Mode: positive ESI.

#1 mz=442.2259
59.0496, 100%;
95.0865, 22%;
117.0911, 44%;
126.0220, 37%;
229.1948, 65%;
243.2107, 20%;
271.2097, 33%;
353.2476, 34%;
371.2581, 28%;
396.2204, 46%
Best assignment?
Best ion formula, uncertain: C22H36NO6S+. tR 218 s.
Fragment ions: m/z 59.0496 C3H7O+ | m/z 95.0865 C7H11+ | m/z 117.0911 C6H13O2+ | m/z 126.0220 C2H8NO3S+ | m/z 229.1948 C17H25+ | m/z 243.2107 C18H27+ | m/z 271.2097 C16H31OS+ | m/z 396.2204 C21H34NO4S+ loss of CH2O2

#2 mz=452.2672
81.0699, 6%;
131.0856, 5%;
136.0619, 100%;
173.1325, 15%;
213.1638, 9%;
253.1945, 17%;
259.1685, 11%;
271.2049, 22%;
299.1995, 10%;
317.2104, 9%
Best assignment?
By mass alone: 173.1325 C13H17+, 131.0856 C10H11+, 81.0699 C6H9+. No confident formula. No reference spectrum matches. tR 225 s.

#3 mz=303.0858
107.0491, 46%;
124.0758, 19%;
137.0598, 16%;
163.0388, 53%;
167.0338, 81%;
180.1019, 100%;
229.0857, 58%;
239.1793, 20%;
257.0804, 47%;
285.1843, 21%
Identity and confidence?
Composition C16H15O6+; not identified further. tR 230 s.
Fragment ions: m/z 107.0491 C7H7O+ | m/z 137.0598 C8H9O2+ | m/z 163.0388 C9H7O3+ | m/z 167.0338 C8H7O4+ | m/z 229.0857 C14H13O3+ loss of C2H2O3 | m/z 257.0804 C15H13O4+ loss of CH2O2

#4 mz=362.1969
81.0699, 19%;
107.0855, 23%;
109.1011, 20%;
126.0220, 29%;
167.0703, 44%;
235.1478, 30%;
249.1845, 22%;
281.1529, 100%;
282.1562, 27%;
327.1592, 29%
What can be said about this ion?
Ion C20H28NO5+, likely [M+NH4]+ of C20H24O5; structure open. tR 236 s.
Fragment ions: m/z 81.0699 C6H9+ | m/z 107.0855 C8H11+ | m/z 109.1011 C8H13+ | m/z 167.0703 C9H11O3+ | m/z 235.1478 C18H19+ | m/z 249.1845 C16H25O2+ | m/z 281.1529 C19H21O2+ loss of CH7NO3 | m/z 327.1592 C20H23O4+ loss of H2O + NH3

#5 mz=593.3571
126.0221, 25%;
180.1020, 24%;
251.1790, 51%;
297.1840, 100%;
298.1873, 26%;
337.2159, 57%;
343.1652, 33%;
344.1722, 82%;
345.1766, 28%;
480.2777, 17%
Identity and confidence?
Possibly a dimer of the ion at 297.1840. No confident formula. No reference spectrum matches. tR 241 s.

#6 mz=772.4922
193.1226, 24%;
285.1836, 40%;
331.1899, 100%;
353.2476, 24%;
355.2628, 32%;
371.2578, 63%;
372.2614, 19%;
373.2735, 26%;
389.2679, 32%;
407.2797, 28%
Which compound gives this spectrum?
No confident formula. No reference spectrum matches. tR 247 s.

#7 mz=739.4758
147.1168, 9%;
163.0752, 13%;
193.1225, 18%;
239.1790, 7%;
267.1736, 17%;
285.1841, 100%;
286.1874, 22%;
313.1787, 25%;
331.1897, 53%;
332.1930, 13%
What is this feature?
By mass alone: 147.1168 C11H15+. No confident formula. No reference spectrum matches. tR 247 s.

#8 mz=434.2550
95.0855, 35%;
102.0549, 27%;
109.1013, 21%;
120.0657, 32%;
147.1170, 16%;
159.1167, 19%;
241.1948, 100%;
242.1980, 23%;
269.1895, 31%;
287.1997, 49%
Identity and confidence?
Best ion formula, uncertain: C24H36NO6+. tR 252 s.
Fragment ions: m/z 95.0855 C7H11+ | m/z 102.0549 C4H8NO2+ | m/z 109.1013 C8H13+ | m/z 120.0657 C4H10NO3+ | m/z 147.1170 C11H15+ | m/z 159.1167 C12H15+ | m/z 241.1948 C18H25+ | m/z 269.1895 C19H25O+ | m/z 287.1997 C19H27O2+

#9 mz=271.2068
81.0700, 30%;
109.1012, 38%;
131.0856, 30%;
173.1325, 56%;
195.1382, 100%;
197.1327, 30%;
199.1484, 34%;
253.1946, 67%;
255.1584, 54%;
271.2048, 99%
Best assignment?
Composition C19H27O+; not identified further. Possibly formed in the source. tR 252 s.
Fragment ions: m/z 81.0700 C6H9+ | m/z 109.1012 C8H13+ | m/z 131.0856 C10H11+ | m/z 173.1325 C13H17+ loss of C6H10O | m/z 197.1327 C15H17+ loss of C4H10O | m/z 199.1484 C15H19+ loss of C4H8O | m/z 253.1946 C19H25+ loss of H2O | m/z 271.2048 precursor

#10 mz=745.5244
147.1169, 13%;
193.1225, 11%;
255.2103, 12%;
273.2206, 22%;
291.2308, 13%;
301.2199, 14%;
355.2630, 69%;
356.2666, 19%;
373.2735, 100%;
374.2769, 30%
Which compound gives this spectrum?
By mass alone: 147.1169 C11H15+. No confident formula. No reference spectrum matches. tR 261 s.

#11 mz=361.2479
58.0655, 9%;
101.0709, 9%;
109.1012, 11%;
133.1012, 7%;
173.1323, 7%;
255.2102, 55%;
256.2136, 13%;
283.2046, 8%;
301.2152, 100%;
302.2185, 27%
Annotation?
By mass alone: 173.1323 C13H17+, 133.1012 C10H13+, 109.1012 C8H13+, 101.0709 C4H9N2O+, 58.0655 C3H8N+. Formula candidates: C21H33N2O3+ (score 0.47, explains 92%). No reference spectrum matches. tR 266 s.

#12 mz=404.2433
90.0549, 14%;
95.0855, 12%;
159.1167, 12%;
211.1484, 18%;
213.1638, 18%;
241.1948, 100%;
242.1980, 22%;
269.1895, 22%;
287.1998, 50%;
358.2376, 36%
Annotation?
Ion C23H34NO5+, likely [M+H]+ of C23H33NO5; structure open. tR 267 s.
Fragment ions: m/z 90.0549 C3H8NO2+ | m/z 95.0855 C7H11+ | m/z 159.1167 C12H15+ | m/z 211.1484 C16H19+ | m/z 213.1638 C16H21+ | m/z 241.1948 C18H25+ | m/z 269.1895 C19H25O+ | m/z 287.1998 C19H27O2+ | m/z 358.2376 C22H32NO3+ loss of CH2O2

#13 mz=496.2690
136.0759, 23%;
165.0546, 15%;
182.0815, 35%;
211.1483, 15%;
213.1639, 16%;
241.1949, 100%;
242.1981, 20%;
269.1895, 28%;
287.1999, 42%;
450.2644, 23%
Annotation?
Neutral losses: CH2O2 to 450.2644. Formula candidates: C29H38NO6+ (score 0.70, explains 91%); C21H42N3O8S+ (score 0.11, explains 100%). Under C29H38NO6+: main product ions: 450.2644 C28H36NO4+, 287.1999 C19H27O2+, 269.1895 C19H25O+, 241.1949 C18H25+, 213.1639 C16H21+, 211.1483 C16H19+, 182.0815 C9H12NO3+, 165.0546 C9H9O3+, 136.0759 C8H10NO+. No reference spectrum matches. tR 270 s.

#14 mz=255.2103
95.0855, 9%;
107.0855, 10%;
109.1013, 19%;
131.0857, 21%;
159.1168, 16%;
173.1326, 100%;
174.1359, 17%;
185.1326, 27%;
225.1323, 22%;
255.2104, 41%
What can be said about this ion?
Best ion formula, uncertain: C19H27+. tR 285 s.
Fragment ions: m/z 95.0855 C7H11+ | m/z 107.0855 C8H11+ | m/z 109.1013 C8H13+ | m/z 131.0857 C10H11+ | m/z 159.1168 C12H15+ loss of C7H12 | m/z 173.1326 C13H17+ loss of C6H10 | m/z 185.1326 C14H17+ loss of C5H10 | m/z 255.2104 precursor

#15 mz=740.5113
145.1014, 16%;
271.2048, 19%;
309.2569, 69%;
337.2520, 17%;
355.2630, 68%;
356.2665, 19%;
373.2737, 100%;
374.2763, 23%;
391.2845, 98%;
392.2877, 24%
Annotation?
By mass alone: 145.1014 C11H13+. No confident formula. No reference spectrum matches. tR 291 s.

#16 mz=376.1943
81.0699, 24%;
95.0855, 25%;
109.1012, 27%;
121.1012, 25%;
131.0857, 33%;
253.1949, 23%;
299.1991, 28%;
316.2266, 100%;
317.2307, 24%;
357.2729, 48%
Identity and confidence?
By mass alone: 131.0857 C10H11+, 121.1012 C9H13+, 109.1012 C8H13+, 95.0855 C7H11+, 81.0699 C6H9+. No confident formula. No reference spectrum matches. tR 293 s.

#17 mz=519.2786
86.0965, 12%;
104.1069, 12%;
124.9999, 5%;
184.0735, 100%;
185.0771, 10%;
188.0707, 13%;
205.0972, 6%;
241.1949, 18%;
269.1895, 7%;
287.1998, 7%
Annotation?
By mass alone: 104.1069 C5H14NO+, 86.0965 C5H12N+. No confident formula. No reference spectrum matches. tR 296 s.

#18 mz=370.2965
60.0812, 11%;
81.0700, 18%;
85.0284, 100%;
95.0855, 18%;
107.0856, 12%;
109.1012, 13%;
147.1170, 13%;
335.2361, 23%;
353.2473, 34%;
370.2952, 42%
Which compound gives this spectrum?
Best ion formula, uncertain: C21H40NO4+. tR 296 s.
Fragment ions: m/z 60.0812 C3H10N+ | m/z 81.0700 C6H9+ | m/z 85.0284 C4H5O2+ | m/z 95.0855 C7H11+ | m/z 107.0856 C8H11+ | m/z 109.1012 C8H13+ | m/z 147.1170 C11H15+ | m/z 370.2952 precursor

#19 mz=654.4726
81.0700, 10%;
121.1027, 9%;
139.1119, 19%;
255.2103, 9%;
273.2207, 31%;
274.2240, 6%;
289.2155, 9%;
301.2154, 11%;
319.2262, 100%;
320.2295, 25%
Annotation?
Best ion formula, uncertain: C40H64NO6+. tR 297 s.
Fragment ions: m/z 81.0700 C6H9+ | m/z 139.1119 C9H15O+ | m/z 255.2103 C19H27+ | m/z 273.2207 C19H29O+ | m/z 289.2155 C19H29O2+ | m/z 301.2154 C20H29O2+ | m/z 319.2262 C20H31O3+

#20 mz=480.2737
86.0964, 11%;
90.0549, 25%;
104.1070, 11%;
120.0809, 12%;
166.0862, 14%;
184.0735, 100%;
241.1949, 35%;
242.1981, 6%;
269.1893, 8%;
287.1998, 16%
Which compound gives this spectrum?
Ion C22H43NO8P+, likely [M+H]+ of C22H42NO8P; structure open. tR 299 s.
Fragment ions: m/z 86.0964 C5H12N+ | m/z 90.0549 C3H8NO2+ | m/z 104.1070 C5H14NO+ | m/z 120.0809 C8H10N+ | m/z 166.0862 C9H12NO2+ | m/z 184.0735 C5H15NO4P+ | m/z 241.1949 C18H25+ | m/z 287.1998 C19H27O2+

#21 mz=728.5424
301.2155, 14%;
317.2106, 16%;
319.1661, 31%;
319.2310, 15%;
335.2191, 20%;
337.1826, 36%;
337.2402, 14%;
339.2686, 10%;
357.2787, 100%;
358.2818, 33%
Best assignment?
No confident formula. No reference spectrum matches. tR 299 s.

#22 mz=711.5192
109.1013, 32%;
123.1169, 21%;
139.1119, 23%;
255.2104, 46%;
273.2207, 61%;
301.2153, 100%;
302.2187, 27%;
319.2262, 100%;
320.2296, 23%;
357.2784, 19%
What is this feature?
By mass alone: 123.1169 C9H15+, 109.1013 C8H13+. No confident formula. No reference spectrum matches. tR 300 s.

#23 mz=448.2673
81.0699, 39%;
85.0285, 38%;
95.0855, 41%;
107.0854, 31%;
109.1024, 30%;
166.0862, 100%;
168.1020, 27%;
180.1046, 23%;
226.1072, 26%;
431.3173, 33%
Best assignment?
Best ion formula, uncertain: C23H39NNaO6+. Another ion of the same compound would help confirm this. tR 309 s.
Fragment ions: m/z 81.0699 C6H9+ | m/z 85.0285 C4H5O2+ | m/z 95.0855 C7H11+ | m/z 107.0854 C8H11+ | m/z 109.1024 C8H13+ | m/z 166.0862 C9H12NO2+ | m/z 168.1020 C9H14NO2+ | m/z 226.1072 C11H16NO4+

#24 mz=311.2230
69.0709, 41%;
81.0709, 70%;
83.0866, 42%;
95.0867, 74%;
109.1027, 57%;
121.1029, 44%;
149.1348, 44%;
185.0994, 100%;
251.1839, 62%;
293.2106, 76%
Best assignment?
Composition C18H31O4+; not identified further. tR 311 s.

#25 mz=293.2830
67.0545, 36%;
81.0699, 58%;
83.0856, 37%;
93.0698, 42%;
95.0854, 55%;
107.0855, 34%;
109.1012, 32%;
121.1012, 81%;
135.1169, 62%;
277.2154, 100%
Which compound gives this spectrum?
Best ion formula, uncertain: C20H37O+. tR 312 s.
Fragment ions: m/z 67.0545 C5H7+ | m/z 81.0699 C6H9+ | m/z 83.0856 C6H11+ | m/z 93.0698 C7H9+ | m/z 95.0854 C7H11+ | m/z 107.0855 C8H11+ | m/z 109.1012 C8H13+ | m/z 121.1012 C9H13+ | m/z 135.1169 C10H15+

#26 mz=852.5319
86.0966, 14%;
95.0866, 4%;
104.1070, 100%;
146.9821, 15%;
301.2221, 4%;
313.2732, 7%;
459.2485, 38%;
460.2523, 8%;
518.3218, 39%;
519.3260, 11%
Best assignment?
By mass alone: 104.1070 C5H14NO+, 86.0966 C5H12N+. Commonly read as 104.1070 (choline), though other structures fit. No confident formula. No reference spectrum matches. tR 316 s.

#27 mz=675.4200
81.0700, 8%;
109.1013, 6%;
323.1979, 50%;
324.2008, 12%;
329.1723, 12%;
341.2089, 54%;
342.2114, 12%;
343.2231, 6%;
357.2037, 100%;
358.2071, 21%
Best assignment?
By mass alone: 109.1013 C8H13+, 81.0700 C6H9+. No confident formula. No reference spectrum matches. tR 316 s.

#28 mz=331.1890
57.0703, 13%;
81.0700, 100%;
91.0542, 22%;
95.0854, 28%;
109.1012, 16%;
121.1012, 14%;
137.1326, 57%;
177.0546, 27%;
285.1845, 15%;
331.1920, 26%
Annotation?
Likely COc1cc(C=CC(=O)OC2CC3CCC2(C)C3(C)C)ccc1O or a close isomer (C20H26O4, [M+H]+). tR 326 s.
Possible structures for C20H26O4 [M+H]+ (probability): COc1cc(C=CC(=O)OC2CC3CCC2(C)C3(C)C)ccc1O 0.45 | COc1cc(C=CC(=O)OC2CC3(C)CCC2C3(C)C)ccc1O 0.25 | none of these 0.30
Fragment ions: m/z 57.0703 C4H9+ | m/z 81.0700 C6H9+ | m/z 91.0542 C7H7+ | m/z 95.0854 C7H11+ | m/z 109.1012 C8H13+ | m/z 121.1012 C9H13+ | m/z 137.1326 C10H17+ | m/z 177.0546 C10H9O3+ | m/z 285.1845 C19H25O2+ loss of CH2O2 | m/z 331.1920 precursor

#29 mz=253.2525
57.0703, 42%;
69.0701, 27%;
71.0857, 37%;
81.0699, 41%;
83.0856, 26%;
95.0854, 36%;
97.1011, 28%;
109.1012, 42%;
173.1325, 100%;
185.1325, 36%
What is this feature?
Composition C17H33O+; not identified further. tR 333 s.
Fragment ions: m/z 57.0703 C4H9+ | m/z 69.0701 C5H9+ | m/z 71.0857 C5H11+ | m/z 81.0699 C6H9+ | m/z 83.0856 C6H11+ | m/z 95.0854 C7H11+ | m/z 97.1011 C7H13+ | m/z 109.1012 C8H13+

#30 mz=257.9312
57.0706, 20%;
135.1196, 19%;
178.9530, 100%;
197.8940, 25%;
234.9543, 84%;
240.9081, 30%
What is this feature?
Reads as inorganic or metal-containing ion. tR 515 s.

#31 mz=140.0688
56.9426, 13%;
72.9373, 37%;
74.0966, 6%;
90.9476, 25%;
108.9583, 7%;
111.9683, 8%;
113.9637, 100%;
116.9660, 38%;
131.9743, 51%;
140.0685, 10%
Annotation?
Reads as inorganic or metal-containing ion. A better scan would help confirm this. tR 527 s.

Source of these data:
Organism or sample type: Mus musculus
Acquired on: Q-Exactive
Study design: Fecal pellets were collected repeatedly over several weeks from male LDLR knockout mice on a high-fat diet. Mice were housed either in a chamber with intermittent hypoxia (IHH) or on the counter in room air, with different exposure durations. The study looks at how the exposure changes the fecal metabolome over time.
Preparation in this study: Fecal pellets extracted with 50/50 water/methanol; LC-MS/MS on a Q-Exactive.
This injection: dose: 8 weeks; latitude and longitude as deposited: 32.84 N, 117.26 W; time: collection 15; cage: 2; medium: high-fat diet; setting: In chamber; material: feces; extract: 50/50 water/methanol; genotype: LDLR knockout; treatment: intermittent hypoxia (IHH)
Project: Mouse Fecal Metabolites
Tags: Mouse, Fecal, Feces
